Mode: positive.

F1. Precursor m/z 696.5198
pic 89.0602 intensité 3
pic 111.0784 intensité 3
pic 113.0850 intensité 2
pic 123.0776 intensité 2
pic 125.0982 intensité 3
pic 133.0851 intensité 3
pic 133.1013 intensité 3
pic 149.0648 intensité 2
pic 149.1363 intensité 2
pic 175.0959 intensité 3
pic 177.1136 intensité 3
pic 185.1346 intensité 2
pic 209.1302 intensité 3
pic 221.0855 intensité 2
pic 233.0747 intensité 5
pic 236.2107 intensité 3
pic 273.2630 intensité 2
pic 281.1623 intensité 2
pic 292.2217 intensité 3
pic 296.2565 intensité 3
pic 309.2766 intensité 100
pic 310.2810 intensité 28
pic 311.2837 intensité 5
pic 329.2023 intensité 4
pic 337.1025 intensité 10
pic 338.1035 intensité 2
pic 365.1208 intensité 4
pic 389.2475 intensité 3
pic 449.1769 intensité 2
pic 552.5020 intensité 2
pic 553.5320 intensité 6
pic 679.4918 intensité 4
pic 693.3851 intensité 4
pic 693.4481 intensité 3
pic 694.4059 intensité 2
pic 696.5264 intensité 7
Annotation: Likely formula C36H70O11 ([M+NH4]+, ion C36H74NO11+). A better scan would help confirm this. Retention 8.8 min.
Fragment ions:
  309.2766 C20H37O2+
  696.5264 C36H74NO11+ (precursor)
Chance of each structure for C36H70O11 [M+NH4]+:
  CCCCCCCCC=CCCCCCCCC(=O)OCCOCCOCCOCCOCCOCCOCCOCCOCCO, p=0.39
  none of these, p=0.61

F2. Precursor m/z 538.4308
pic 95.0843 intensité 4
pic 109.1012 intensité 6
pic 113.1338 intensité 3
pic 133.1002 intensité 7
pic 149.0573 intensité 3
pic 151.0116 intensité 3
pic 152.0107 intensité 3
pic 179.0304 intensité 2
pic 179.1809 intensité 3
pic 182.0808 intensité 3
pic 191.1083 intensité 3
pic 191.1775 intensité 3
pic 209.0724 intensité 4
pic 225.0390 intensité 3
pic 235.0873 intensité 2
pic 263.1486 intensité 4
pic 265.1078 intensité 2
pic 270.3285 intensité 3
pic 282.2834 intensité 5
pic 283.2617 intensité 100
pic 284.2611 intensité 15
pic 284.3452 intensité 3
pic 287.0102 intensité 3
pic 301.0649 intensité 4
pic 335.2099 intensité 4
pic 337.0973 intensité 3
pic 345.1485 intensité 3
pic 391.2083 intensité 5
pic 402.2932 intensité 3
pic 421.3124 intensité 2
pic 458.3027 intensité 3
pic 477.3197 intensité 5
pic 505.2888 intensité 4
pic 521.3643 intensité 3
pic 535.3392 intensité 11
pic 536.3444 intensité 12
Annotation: Tentatively CCCCCCCCCCCCCCCC(=O)OCCOCCOCCOCCOCCOCCO or a related isomer (C28H56O8, [M+NH4]+). A better scan would help confirm this. Retention 8.8 min.
Fragment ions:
  109.1012 C8H13+
  133.1002 C10H13+
  263.1486 C12H23O6+
  283.2617 C18H35O2+
Chance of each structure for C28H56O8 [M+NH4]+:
  CCCCCCCCCCCCCCCC(=O)OCCOCCOCCOCCOCCOCCO, p=0.58
  none of these, p=0.42

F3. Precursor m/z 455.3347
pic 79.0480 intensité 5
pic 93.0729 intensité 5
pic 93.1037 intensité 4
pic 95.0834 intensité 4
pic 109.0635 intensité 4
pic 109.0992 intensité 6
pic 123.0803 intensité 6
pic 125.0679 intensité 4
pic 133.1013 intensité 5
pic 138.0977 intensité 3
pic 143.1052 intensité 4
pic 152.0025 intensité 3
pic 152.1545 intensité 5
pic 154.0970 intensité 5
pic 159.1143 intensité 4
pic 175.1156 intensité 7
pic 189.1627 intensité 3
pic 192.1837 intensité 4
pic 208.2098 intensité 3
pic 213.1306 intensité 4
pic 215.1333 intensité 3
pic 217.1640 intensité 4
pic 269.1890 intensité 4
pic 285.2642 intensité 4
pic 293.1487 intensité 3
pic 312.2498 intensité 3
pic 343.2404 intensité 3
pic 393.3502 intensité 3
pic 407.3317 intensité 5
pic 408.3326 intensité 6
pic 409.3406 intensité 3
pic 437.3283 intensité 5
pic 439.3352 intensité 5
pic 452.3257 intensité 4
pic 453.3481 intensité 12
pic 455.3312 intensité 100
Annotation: Losses from the precursor: CH4S to 407.3317. By mass alone: 154.0970 C7H12N3O+, 133.1013 C10H13+, 123.0803 C8H11O+. Retention 8.9 min.

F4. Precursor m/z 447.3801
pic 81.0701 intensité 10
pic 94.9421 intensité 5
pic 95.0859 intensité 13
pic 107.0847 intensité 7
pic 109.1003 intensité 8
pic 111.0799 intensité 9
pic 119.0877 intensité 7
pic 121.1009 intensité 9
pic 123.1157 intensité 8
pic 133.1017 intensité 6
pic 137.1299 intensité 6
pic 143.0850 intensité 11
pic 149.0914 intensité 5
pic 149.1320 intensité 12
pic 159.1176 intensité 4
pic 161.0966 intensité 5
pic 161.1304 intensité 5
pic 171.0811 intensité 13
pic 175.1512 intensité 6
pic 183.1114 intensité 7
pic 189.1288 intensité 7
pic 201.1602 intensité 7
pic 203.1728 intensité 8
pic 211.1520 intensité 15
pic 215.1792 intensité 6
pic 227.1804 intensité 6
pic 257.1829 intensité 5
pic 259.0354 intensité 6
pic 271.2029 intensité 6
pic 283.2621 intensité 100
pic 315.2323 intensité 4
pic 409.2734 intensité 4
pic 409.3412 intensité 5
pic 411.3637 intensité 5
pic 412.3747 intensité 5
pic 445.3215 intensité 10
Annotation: Best ion formula, uncertain: C29H51O3+. A better scan would help confirm this. Retention 8.9 min.
Fragment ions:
  81.0701 C6H9+
  95.0859 C7H11+
  107.0847 C8H11+
  109.1003 C8H13+
  111.0799 C7H11O+
  121.1009 C9H13+
  123.1157 C9H15+
  133.1017 C10H13+
  143.0850 C11H11+
  149.1320 C11H17+
  161.0966 C11H13O+
  215.1792 C16H23+
  283.2621 C18H35O2+

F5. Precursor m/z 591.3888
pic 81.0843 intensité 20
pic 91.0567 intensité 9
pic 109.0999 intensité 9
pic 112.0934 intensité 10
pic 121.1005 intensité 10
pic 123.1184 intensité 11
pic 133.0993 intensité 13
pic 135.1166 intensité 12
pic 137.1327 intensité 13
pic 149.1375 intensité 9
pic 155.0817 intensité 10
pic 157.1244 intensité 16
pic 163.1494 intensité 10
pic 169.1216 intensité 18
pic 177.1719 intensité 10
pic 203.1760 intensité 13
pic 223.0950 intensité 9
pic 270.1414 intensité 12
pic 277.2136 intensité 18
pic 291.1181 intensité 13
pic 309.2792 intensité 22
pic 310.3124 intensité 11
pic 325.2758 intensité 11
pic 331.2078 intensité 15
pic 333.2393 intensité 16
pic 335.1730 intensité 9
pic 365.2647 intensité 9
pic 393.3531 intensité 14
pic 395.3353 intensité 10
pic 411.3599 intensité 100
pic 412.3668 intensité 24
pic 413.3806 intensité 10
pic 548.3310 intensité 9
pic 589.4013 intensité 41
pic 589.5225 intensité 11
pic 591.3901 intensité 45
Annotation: By mass alone: 137.1327 C10H17+, 135.1166 C10H15+, 121.1005 C9H13+. Retention 8.9 min.

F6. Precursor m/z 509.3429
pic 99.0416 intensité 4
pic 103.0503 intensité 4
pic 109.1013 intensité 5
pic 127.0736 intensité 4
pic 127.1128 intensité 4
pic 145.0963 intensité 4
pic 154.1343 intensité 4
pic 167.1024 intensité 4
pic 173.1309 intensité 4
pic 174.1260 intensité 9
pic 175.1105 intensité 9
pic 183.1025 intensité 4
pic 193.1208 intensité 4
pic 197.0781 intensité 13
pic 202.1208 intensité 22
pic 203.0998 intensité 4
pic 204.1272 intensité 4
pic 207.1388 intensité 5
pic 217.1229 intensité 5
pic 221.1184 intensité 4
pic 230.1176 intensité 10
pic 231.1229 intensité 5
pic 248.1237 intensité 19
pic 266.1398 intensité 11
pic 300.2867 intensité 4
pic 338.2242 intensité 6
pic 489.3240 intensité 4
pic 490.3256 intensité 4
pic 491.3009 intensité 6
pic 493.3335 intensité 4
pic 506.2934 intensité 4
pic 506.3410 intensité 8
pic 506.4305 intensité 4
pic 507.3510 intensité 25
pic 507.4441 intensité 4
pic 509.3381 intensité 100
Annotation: By mass alone: 145.0963 C6H13N2O2+, 109.1013 C8H13+. Retention 8.9 min.

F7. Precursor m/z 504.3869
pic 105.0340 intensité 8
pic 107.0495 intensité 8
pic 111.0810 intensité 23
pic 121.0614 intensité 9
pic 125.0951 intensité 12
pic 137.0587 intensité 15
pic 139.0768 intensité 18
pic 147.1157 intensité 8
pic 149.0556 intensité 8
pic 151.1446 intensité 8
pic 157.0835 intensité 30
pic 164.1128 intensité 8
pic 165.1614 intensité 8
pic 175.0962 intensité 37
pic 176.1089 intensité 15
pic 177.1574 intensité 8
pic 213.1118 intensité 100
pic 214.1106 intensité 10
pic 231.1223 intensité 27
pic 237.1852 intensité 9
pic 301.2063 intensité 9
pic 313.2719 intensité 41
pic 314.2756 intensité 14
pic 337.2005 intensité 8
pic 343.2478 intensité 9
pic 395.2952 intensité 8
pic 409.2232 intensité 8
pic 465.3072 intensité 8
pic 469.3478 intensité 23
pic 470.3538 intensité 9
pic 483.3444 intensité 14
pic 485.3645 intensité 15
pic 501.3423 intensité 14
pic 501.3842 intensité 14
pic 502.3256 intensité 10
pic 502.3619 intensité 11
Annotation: Best ion formula, uncertain: C27H54NO7+. Retention 8.9 min.
Fragment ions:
  105.0340 C7H5O+
  107.0495 C7H7O+
  111.0810 C7H11O+
  125.0951 C8H13O+
  137.0587 C8H9O2+
  147.1157 C11H15+
  175.0962 C8H15O4+
  213.1118 C11H17O4+
  231.1223 C11H19O5+
  237.1852 C15H25O2+
  313.2719 C19H37O3+
  343.2478 C19H35O5+

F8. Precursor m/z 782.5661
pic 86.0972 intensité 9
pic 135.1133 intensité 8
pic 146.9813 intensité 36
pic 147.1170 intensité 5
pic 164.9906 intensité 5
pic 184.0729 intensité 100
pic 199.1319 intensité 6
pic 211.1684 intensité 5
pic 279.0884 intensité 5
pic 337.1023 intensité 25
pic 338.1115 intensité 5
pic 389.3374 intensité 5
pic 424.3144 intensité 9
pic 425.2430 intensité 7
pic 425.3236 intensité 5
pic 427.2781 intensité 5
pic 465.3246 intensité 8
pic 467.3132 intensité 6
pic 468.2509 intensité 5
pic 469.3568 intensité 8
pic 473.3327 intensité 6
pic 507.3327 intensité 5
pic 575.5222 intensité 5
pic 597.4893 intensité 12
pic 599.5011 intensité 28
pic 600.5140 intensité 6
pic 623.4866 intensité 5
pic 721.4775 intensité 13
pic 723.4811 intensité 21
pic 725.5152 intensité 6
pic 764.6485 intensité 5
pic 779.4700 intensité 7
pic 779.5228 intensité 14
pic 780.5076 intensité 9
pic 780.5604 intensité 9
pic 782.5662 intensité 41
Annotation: Probably PC 36:4, C44H80NO8P, as [M+H]+. Retention 8.9 min.
Fragment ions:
  147.1170 C11H15+
  184.0729 C5H15NO4P+
  199.1319 C11H19O3+
  211.1684 C13H23O2+
  337.1023 C13H22O8P+
  425.2430 C23H38O5P+
  425.3236 C25H45O5+
  467.3132 C23H48O7P+
  468.2509 C24H39NO6P+
  599.5011 C39H67O4+
  600.5140 C42H66NO+
  782.5662 C44H81NO8P+ (precursor)

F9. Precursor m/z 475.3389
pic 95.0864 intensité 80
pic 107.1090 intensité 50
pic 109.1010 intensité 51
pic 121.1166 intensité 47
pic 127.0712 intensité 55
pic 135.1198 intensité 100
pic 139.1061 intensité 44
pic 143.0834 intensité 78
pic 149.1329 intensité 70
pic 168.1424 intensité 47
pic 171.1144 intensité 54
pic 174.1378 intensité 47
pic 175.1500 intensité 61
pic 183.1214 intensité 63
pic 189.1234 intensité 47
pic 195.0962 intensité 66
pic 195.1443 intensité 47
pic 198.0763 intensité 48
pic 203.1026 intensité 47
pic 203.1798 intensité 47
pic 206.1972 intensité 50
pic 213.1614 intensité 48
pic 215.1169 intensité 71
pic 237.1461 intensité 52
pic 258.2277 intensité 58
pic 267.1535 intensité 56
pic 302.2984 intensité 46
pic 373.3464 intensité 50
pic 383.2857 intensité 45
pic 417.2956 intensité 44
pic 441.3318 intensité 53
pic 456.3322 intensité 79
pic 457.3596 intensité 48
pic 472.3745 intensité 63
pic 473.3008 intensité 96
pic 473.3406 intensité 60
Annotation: Best ion formula, uncertain: C29H47O5+. A better scan would help confirm this. Much of the strong signal is not assigned to this ion. Retention 8.9 min.

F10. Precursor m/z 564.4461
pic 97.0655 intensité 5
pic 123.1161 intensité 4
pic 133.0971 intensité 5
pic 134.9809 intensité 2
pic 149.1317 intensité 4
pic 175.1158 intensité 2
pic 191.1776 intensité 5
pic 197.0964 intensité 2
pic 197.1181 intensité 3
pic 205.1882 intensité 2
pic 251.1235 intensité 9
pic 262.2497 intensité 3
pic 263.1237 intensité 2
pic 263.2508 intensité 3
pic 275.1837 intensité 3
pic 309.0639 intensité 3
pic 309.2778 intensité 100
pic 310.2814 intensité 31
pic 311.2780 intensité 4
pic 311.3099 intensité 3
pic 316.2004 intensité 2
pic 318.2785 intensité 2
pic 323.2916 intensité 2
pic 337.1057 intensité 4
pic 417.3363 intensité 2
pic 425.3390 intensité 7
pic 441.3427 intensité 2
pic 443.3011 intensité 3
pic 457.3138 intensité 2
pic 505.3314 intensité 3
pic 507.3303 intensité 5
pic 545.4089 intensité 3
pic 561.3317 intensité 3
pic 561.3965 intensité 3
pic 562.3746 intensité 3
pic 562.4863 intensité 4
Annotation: Best ion formula, uncertain: C30H62NO8+. Retention 8.9 min.
Fragment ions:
  97.0655 C6H9O+
  149.1317 C11H17+
  309.2778 C20H37O2+
Chance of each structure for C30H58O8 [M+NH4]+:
  CCCCCCCCC=CCCCCCCCC(=O)OCCOCCOCCOCCOCCOCCO, p=0.13
  none of these, p=0.87

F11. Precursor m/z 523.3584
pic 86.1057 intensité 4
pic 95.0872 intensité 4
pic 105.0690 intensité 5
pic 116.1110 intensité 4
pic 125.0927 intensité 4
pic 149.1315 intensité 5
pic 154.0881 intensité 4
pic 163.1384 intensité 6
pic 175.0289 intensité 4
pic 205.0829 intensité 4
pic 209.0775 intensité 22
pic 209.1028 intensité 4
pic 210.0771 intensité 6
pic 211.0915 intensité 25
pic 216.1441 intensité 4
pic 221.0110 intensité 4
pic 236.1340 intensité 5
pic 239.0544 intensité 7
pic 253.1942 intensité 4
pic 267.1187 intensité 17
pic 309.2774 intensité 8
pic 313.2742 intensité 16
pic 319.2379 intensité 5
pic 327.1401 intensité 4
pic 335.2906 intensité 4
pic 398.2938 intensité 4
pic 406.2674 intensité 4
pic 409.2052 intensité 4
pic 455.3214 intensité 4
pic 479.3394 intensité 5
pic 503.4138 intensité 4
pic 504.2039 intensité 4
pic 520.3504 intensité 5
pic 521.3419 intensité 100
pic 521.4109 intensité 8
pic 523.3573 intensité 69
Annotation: By mass alone: 149.1315 C11H17+, 105.0690 C8H9+. Retention 9.1 min.

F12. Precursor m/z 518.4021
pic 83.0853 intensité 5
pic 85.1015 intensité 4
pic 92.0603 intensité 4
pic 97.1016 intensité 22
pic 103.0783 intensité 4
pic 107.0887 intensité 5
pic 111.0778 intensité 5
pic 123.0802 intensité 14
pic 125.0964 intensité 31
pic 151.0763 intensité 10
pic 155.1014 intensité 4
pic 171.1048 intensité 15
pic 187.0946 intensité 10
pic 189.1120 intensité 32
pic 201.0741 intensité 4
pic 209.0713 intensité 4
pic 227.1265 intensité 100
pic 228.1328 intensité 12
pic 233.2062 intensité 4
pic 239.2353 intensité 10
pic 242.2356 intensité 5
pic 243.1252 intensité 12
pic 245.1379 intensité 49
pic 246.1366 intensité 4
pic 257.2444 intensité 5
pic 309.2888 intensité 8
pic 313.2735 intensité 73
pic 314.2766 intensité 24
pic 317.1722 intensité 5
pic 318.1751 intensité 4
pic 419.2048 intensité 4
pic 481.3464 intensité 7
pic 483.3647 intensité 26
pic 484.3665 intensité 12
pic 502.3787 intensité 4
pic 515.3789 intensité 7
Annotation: Best ion formula, uncertain: C28H56NO7+. Retention 9.1 min.
Fragment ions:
  83.0853 C6H11+
  85.1015 C6H13+
  97.1016 C7H13+
  123.0802 C8H11O+
  125.0964 C8H13O+
  189.1120 C9H17O4+
  227.1265 C12H19O4+
  239.2353 C16H31O+
  245.1379 C12H21O5+
  313.2735 C19H37O3+
  483.3647 C28H51O6+ (loss of H2O + NH3)

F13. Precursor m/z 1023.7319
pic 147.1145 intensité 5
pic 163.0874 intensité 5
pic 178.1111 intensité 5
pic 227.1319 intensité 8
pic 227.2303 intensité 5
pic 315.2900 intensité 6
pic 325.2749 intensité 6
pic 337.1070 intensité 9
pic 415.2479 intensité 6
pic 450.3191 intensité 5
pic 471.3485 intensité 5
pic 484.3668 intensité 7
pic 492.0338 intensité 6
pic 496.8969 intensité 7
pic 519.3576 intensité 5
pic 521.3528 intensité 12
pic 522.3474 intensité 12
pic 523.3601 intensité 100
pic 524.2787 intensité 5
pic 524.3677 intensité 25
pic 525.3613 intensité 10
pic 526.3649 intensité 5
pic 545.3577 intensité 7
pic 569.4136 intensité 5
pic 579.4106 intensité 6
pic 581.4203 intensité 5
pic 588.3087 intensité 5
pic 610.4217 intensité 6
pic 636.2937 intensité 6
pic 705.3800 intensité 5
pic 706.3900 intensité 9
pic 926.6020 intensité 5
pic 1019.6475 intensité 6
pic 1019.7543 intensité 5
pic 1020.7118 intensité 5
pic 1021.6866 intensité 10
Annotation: Best ion formula, uncertain: C56H104NaO14+. A better scan would help confirm this. Much of the strong signal is not assigned to this ion. Retention 9.1 min.

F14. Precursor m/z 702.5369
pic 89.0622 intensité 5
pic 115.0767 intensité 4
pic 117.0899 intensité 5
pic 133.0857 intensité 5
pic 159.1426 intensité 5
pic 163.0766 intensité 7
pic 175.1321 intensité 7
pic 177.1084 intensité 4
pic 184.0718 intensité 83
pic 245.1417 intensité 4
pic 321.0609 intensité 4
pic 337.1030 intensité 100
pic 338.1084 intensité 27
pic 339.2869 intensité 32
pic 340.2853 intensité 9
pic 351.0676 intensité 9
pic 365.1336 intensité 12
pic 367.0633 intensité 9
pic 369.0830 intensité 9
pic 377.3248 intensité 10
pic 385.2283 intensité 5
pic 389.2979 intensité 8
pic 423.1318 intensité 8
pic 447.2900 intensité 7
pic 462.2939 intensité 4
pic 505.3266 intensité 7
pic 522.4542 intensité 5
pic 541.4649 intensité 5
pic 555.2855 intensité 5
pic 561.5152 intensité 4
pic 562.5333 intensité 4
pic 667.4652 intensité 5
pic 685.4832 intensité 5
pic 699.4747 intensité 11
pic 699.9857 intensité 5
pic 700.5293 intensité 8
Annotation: Best ion formula, uncertain: C39H77NO7P+. A better scan would help confirm this. Retention 9.1 min.

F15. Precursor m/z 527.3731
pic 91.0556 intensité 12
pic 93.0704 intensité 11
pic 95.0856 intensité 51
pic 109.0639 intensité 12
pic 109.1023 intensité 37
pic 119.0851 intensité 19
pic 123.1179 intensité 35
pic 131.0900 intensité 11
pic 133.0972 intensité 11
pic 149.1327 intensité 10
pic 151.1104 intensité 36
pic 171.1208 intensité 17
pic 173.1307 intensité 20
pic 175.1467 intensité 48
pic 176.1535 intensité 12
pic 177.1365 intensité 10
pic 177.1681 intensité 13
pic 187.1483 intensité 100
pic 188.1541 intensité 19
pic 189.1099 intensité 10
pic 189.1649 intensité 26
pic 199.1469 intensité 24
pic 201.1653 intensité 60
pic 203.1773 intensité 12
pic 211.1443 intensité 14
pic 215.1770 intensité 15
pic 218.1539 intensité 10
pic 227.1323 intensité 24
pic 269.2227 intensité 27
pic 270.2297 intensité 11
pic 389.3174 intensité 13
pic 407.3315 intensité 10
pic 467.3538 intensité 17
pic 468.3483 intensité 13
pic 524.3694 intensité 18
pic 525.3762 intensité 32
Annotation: Best ion formula, uncertain: C33H51O5+. Retention 9.2 min.

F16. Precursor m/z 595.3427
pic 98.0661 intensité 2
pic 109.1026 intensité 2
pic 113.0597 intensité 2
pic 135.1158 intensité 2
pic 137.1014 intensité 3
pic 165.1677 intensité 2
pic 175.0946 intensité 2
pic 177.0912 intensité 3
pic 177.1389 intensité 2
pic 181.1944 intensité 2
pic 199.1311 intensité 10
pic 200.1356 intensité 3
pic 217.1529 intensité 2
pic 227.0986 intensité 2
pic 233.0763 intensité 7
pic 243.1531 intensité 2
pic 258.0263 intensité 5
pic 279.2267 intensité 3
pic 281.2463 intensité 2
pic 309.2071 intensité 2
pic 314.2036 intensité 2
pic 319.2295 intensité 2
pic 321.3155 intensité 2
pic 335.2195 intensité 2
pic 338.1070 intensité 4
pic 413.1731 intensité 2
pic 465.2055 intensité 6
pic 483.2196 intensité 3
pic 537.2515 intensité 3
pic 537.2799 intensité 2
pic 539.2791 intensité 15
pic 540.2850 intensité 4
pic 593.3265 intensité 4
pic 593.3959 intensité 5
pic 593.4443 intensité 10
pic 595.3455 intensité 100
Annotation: Losses from the precursor: C4H8 to 539.2791. By mass alone: 135.1158 C10H15+, 113.0597 C6H9O2+. Retention 9.2 min.

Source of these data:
Organism or sample type: Homo sapiens
MS platform: maXis
Study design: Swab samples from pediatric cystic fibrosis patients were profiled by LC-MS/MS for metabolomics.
Clinical group: pediatric cystic fibrosis
Method: maXis LC-MS/MS
Title: Pediatric CF samples
